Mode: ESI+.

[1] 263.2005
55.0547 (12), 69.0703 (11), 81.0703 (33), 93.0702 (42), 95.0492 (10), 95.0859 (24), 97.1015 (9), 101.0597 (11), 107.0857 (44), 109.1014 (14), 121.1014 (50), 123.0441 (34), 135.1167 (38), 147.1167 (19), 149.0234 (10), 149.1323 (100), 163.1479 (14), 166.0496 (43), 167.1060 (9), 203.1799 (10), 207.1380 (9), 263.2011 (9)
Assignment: Small ions: 163.1479 C12H19+, 149.1323 C11H17+, 147.1167 C11H15+, 123.0441 C7H7O2+, 109.1014 C8H13+, 107.0857 C8H11+, 101.0597 C5H9O2+, 97.1015 C7H13+, 95.0859 C7H11+, 95.0492 C6H7O+, 93.0702 C7H9+, 81.0703 C6H9+, 69.0703 C5H9+, 55.0547 C4H7+. tR 4.7 min.

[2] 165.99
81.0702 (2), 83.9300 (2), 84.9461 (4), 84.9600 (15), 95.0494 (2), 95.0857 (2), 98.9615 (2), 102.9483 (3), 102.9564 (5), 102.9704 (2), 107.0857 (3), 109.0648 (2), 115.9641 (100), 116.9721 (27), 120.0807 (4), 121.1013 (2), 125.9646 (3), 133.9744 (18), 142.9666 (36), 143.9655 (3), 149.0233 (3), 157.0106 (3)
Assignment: Likely inorganic or metal-containing ion. tR 4.7 min.

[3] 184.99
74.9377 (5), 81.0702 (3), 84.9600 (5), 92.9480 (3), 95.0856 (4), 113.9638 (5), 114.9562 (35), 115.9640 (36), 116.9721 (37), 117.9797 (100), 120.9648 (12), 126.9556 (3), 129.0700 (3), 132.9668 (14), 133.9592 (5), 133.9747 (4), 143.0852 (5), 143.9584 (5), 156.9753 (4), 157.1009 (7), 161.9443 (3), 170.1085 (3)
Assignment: Likely inorganic or metal-containing ion. tR 4.7 min.

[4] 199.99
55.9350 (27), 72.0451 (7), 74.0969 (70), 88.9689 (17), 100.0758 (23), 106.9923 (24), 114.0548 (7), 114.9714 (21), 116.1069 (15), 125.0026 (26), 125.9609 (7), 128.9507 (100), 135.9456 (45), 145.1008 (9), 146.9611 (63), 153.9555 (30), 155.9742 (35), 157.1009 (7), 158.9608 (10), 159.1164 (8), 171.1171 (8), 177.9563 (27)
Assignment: Likely iron adduct ion: FeC4H13O3Cl+. tR 4.8 min.

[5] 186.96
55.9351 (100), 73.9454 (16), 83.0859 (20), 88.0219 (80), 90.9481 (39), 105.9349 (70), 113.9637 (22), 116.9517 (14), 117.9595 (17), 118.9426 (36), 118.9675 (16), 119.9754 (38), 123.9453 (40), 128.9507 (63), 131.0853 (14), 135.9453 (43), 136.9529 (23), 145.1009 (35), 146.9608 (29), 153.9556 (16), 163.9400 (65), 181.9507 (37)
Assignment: Likely inorganic or metal-containing ion. tR 4.8 min.

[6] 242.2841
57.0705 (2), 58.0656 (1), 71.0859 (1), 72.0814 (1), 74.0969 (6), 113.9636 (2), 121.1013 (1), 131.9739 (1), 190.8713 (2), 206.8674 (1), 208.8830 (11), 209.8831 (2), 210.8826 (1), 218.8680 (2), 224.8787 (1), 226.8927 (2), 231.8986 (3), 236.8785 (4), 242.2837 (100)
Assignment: Small ions: 74.0969 C4H12N+, 71.0859 C5H11+, 58.0656 C3H8N+. tR 4.8 min.

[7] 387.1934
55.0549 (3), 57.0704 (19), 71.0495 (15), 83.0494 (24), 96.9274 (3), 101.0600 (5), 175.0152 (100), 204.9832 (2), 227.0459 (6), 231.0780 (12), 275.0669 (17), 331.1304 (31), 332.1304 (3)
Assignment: Small ions: 83.0494 C5H7O+, 71.0495 C4H7O+, 57.0704 C4H9+. tR 4.8 min.

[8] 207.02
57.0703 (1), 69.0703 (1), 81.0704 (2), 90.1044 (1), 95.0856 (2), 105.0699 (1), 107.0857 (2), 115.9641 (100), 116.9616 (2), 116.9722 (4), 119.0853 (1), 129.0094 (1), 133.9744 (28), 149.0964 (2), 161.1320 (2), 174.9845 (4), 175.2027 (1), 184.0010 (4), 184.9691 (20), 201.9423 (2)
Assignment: Likely inorganic or metal-containing ion. tR 4.8 min.

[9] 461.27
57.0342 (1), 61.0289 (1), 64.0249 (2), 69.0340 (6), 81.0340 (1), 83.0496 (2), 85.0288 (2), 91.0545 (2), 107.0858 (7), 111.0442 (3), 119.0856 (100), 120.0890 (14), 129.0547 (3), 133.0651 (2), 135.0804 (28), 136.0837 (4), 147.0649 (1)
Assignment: Small ions: 135.0804 C9H11O+, 119.0856 C9H11+, 107.0858 C8H11+, 69.0340 C4H5O+. tR 4.9 min.

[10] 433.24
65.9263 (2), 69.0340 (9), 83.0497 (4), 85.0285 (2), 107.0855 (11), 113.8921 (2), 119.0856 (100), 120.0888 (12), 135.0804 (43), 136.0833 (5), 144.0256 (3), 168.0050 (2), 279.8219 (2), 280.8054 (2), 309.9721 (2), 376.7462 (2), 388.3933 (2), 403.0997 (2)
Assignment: Small ions: 135.0804 C9H11O+, 119.0856 C9H11+, 107.0855 C8H11+, 69.0340 C4H5O+. tR 4.9 min.

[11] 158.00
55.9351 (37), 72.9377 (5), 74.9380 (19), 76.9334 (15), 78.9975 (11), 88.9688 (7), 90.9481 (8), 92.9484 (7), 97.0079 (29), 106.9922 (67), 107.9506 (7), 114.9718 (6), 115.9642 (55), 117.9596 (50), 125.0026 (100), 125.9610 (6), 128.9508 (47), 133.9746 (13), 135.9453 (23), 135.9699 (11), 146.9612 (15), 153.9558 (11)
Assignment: Likely inorganic or metal-containing ion. A better scan would help confirm this. tR 4.9 min.

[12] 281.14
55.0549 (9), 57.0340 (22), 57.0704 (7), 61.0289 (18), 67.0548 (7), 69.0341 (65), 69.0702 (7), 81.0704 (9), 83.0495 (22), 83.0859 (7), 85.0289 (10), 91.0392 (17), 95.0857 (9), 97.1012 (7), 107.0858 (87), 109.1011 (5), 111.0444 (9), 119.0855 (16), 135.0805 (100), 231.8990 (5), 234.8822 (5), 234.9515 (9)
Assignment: Small ions: 135.0805 C9H11O+, 119.0855 C9H11+, 111.0444 C6H7O2+, 109.1011 C8H13+, 107.0858 C8H11+, 97.1012 C7H13+, 95.0857 C7H11+, 91.0392 C3H7O3+, 85.0289 C4H5O2+, 83.0859 C6H11+, 83.0495 C5H7O+, 81.0704 C6H9+, 69.0702 C5H9+, 67.0548 C5H7+, 61.0289 C2H5O2+, 57.0340 C3H5O+. tR 4.9 min.

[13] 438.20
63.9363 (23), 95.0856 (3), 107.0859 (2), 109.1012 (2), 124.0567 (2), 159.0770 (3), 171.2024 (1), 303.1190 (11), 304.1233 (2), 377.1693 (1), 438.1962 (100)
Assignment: Small ions: 159.0770 C6H11N2O3+, 109.1012 C8H13+, 107.0859 C8H11+, 95.0856 C7H11+. tR 4.9 min.

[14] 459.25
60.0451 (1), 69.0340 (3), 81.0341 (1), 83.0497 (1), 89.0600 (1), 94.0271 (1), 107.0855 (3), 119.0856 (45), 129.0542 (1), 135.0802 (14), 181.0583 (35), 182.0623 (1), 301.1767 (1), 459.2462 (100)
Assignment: Small ions: 135.0802 C9H11O+, 119.0856 C9H11+, 107.0855 C8H11+, 69.0340 C4H5O+. tR 4.9 min.

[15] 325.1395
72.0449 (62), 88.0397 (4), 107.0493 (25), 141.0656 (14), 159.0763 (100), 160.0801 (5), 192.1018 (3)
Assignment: Small ions: 159.0763 C6H11N2O3+, 141.0656 C6H9N2O2+, 107.0493 C7H7O+, 72.0449 C3H6NO+. tR 4.9 min.

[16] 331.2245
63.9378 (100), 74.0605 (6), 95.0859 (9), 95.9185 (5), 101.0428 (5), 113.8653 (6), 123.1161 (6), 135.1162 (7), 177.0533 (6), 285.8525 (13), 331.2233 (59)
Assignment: Small ions: 95.0859 C7H11+, 74.0605 C3H8NO+. tR 4.9 min.

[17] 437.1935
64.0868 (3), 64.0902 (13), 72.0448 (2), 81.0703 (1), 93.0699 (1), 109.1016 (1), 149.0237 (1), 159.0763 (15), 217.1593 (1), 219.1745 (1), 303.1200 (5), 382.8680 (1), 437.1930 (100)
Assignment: Small ions: 159.0763 C6H11N2O3+, 109.1016 C8H13+, 93.0699 C7H9+, 81.0703 C6H9+, 72.0448 C3H6NO+. tR 4.9 min.

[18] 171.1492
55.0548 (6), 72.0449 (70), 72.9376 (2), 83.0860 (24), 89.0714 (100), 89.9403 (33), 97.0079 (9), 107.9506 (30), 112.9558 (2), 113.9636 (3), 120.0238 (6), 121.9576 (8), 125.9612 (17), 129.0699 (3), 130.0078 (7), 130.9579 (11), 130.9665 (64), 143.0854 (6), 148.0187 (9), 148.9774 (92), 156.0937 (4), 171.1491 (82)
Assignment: Small ions: 89.0714 C3H9N2O+, 83.0860 C6H11+, 72.0449 C3H6NO+. tR 4.9 min.

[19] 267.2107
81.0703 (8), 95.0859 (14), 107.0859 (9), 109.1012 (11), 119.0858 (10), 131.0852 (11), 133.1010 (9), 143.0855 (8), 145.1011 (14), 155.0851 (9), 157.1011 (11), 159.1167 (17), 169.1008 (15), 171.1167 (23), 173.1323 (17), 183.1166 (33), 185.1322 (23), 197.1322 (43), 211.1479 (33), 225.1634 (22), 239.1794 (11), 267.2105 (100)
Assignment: Small ions: 173.1323 C13H17+, 171.1167 C13H15+, 159.1167 C12H15+, 157.1011 C12H13+, 145.1011 C11H13+, 143.0855 C11H11+, 119.0858 C9H11+, 109.1012 C8H13+, 107.0859 C8H11+, 95.0859 C7H11+, 81.0703 C6H9+. tR 4.9 min.

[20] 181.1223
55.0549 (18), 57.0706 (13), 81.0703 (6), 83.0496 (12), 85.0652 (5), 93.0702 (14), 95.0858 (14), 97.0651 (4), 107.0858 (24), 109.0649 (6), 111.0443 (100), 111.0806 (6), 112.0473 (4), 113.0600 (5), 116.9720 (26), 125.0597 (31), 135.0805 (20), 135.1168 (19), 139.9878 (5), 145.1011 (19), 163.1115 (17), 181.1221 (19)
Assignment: Small ions: 163.1115 C11H15O+, 135.0805 C9H11O+, 125.0597 C7H9O2+, 113.0600 C6H9O2+, 111.0806 C7H11O+, 111.0443 C6H7O2+, 109.0649 C7H9O+, 107.0858 C8H11+, 95.0858 C7H11+, 93.0702 C7H9+, 85.0652 C5H9O+, 83.0496 C5H7O+, 81.0703 C6H9+. tR 5.0 min.

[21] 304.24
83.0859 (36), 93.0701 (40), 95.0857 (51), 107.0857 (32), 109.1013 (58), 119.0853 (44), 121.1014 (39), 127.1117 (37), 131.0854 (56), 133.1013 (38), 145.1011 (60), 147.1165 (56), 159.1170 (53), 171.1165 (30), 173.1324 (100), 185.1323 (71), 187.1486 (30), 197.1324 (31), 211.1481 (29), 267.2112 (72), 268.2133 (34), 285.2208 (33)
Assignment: Small ions: 173.1324 C13H17+, 171.1165 C13H15+, 159.1170 C12H15+, 147.1165 C11H15+, 145.1011 C11H13+, 131.0854 C10H11+, 127.1117 C8H15O+, 119.0853 C9H11+, 109.1013 C8H13+, 107.0857 C8H11+, 95.0857 C7H11+, 93.0701 C7H9+, 83.0859 C6H11+. tR 5.0 min.

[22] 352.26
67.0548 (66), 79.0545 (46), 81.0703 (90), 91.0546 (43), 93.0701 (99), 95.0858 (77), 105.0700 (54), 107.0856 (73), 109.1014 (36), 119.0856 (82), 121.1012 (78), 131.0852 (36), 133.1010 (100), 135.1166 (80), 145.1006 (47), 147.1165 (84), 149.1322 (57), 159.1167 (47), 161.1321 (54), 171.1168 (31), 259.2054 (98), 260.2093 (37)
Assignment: Small ions: 171.1168 C13H15+, 159.1167 C12H15+, 149.1322 C11H17+, 147.1165 C11H15+, 131.0852 C10H11+, 119.0856 C9H11+, 109.1014 C8H13+, 107.0856 C8H11+, 105.0700 C8H9+, 95.0858 C7H11+, 93.0701 C7H9+, 91.0546 C7H7+, 81.0703 C6H9+, 79.0545 C6H7+. Possible markers: 91.0546 (benzyl or tropylium). tR 5.0 min.

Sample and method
Sample origin: Euphorbiaceae
Instrument: Q-Exactive Plus
Preparation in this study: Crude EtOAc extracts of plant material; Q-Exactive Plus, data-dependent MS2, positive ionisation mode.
Material: plant crude extract
Extract: ethyl acetate
Method: Q-Exactive Plus, ddMS2, positive mode
Setting: New Caledonia
Project: New Caledonian Euphorbiaceae part1
Keywords: euphorbiaceae, new-caledonia
